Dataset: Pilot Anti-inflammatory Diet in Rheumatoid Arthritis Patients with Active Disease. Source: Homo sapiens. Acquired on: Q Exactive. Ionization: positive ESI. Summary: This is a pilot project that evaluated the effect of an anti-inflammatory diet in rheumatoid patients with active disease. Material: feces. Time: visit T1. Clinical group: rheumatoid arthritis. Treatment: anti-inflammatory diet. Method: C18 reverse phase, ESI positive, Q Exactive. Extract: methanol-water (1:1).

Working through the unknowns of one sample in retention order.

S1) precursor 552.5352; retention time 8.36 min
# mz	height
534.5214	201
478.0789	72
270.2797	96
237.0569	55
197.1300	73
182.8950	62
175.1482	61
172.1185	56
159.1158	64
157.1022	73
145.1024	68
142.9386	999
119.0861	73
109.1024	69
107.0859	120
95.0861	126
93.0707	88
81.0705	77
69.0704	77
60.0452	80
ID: Best ion formula, uncertain: C35H70NO3+. Some main peaks are unassigned, so the spectrum may be mixed.

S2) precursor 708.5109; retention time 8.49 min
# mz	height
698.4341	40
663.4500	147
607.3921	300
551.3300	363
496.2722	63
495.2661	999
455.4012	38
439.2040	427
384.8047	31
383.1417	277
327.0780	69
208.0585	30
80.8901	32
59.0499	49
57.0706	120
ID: By mass alone: 57.0706 C4H9+. Formula candidates: C37H76NO7P2+ (84% of fragment height).

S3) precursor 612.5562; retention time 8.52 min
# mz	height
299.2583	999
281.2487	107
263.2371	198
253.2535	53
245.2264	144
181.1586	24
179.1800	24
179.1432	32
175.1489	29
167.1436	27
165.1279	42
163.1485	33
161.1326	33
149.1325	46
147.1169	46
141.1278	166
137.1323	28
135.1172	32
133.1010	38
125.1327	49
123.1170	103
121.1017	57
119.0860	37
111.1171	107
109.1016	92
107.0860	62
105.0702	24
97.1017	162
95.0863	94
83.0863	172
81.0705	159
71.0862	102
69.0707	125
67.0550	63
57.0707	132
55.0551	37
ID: Likely formula C37H70O5 ([M+NH4]+, ion C37H74NO5+). Estimated probability 0.97.
Fragment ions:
  m/z 299.2583 C18H35O3+
  m/z 281.2487 C18H33O2+
  m/z 263.2371 C18H31O+
  m/z 253.2535 C17H33O+
  m/z 245.2264 C18H29+
  m/z 165.1279 C11H17O+
  m/z 149.1325 C11H17+
  m/z 147.1169 C11H15+
  m/z 141.1278 C9H17O+
  m/z 125.1327 C9H17+
  m/z 123.1170 C9H15+
  m/z 121.1017 C9H13+
  m/z 111.1171 C8H15+
  m/z 109.1016 C8H13+
  m/z 107.0860 C8H11+
  m/z 97.1017 C7H13+
  m/z 95.0863 C7H11+
  m/z 83.0863 C6H11+
  m/z 81.0705 C6H9+
  m/z 71.0862 C5H11+
  m/z 69.0707 C5H9+
  m/z 67.0550 C5H7+
  m/z 57.0707 C4H9+

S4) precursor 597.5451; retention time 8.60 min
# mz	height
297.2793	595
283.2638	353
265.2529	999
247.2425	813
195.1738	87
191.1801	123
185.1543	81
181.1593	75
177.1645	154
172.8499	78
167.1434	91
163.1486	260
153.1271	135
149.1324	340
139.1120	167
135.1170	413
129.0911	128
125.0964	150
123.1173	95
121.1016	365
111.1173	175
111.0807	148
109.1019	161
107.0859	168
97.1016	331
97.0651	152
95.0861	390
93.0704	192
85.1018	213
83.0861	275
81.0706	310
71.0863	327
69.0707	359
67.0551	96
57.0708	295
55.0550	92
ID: Likely formula C37H72O5 ([M+H]+, ion C37H73O5+). Estimated probability 0.85.
Ranked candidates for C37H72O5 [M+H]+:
  (18-methoxy-18-oxooctadecan-7-yl) 12-hydroxyoctadecanoate, CCCCCCC(O)CCCCCCCCCCC(=O)OC(CCCCCC)CCCCCCCCCCC(=O)OC, p=0.26
  none of these, p=0.74
Fragment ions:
  m/z 297.2793 C19H37O2+
  m/z 283.2638 C18H35O2+
  m/z 265.2529 C18H33O+
  m/z 247.2425 C18H31+
  m/z 191.1801 C14H23+
  m/z 185.1543 C11H21O2+
  m/z 181.1593 C12H21O+
  m/z 177.1645 C13H21+
  m/z 167.1434 C11H19O+
  m/z 163.1486 C12H19+
  m/z 153.1271 C10H17O+
  m/z 149.1324 C11H17+
  m/z 139.1120 C9H15O+
  m/z 135.1170 C10H15+
  m/z 129.0911 C7H13O2+
  m/z 125.0964 C8H13O+
  m/z 123.1173 C9H15+
  m/z 121.1016 C9H13+
  m/z 111.1173 C8H15+
  m/z 111.0807 C7H11O+
  m/z 109.1019 C8H13+
  m/z 107.0859 C8H11+
  m/z 97.1016 C7H13+
  m/z 97.0651 C6H9O+
  m/z 95.0861 C7H11+
  m/z 93.0704 C7H9+
  m/z 85.1018 C6H13+
  m/z 83.0861 C6H11+
  m/z 81.0706 C6H9+
  m/z 71.0863 C5H11+
  m/z 69.0707 C5H9+
  m/z 67.0551 C5H7+
  m/z 57.0708 C4H9+
  m/z 55.0550 C4H7+

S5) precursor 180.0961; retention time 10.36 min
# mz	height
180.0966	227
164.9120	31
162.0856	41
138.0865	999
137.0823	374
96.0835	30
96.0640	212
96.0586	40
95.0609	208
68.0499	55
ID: The ion is C8H11N4O+. The selected precursor is its M+1 isotope peak.
